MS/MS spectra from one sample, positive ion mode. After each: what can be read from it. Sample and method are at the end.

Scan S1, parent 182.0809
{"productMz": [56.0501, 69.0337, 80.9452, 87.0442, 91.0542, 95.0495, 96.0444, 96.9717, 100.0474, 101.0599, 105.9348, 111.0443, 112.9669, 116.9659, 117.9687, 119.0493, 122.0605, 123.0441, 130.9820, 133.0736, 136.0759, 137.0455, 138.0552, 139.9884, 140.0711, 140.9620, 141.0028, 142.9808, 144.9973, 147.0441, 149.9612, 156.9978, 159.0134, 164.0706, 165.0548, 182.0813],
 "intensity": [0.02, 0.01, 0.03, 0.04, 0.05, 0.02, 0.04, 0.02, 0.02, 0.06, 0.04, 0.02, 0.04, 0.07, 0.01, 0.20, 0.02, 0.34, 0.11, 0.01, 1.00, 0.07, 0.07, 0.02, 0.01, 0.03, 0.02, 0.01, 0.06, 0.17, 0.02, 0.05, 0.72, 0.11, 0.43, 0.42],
 "assignment": ["", "", "", "C4H7O2+ (C5H5NO lost)", "C7H7+ benzyl/tropylium", "", "", "", "", "C5H9O2+ (C4H3NO lost)", "", "", "", "", "", "C8H7O+ (CH5NO2 lost)", "", "C7H7O2+ (C2H5NO lost)", "", "", "C8H10NO+ tyrosine immonium", "", "C7H8NO2+ (C2H4O lost)", "", "", "", "", "", "", "C9H7O2+ (H2O + NH3 lost)", "", "", "", "C9H10NO2+ (H2O lost)", "C9H9O3+ (NH3 lost)", "C9H12NO3+ precursor"]}
Annotation: Likely Tyrosine, NC(Cc1ccc(O)cc1)C(=O)O (C9H11NO3, [M+H]+). Likely class: Carboxylic acids and derivatives. RT = 0.7 min.
Chance of each structure for C9H11NO3 [M+H]+: Tyrosine, NC(Cc1ccc(O)cc1)C(=O)O 86%; not listed 14%

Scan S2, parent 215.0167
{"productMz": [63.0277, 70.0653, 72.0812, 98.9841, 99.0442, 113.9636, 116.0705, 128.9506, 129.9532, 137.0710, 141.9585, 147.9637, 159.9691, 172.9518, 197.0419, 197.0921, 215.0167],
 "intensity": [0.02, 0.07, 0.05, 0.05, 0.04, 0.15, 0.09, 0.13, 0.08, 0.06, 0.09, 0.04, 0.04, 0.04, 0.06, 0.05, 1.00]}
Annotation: No annotation. RT = 0.8 min

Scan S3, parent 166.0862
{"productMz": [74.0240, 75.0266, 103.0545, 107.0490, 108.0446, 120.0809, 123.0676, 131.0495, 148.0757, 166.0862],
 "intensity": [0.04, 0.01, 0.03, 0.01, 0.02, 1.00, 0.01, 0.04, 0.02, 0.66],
 "assignment": ["", "", "", "", "", "C8H10N+ phenylalanine immonium", "", "", "", "C9H12NO2+ precursor"]}
Annotation: Likely Phenylalanine, NC(Cc1ccccc1)C(=O)O (C9H11NO2, [M+H]+). RT = 0.8 min.
Chance of each structure for C9H11NO2 [M+H]+: Phenylalanine, NC(Cc1ccccc1)C(=O)O 76%; not listed 24%

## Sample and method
Organism or sample type: Paenibacillus alvei
Acquired on: Q Exactive
Sample: method: C18 positive mode Q Exactive; material: spent coffee grounds; treatment: inoculated with Paenibacillus; time: 6 days; extract: methanol-water 1:1
Project: Paenibacillus in spent coffee grounds
Accession: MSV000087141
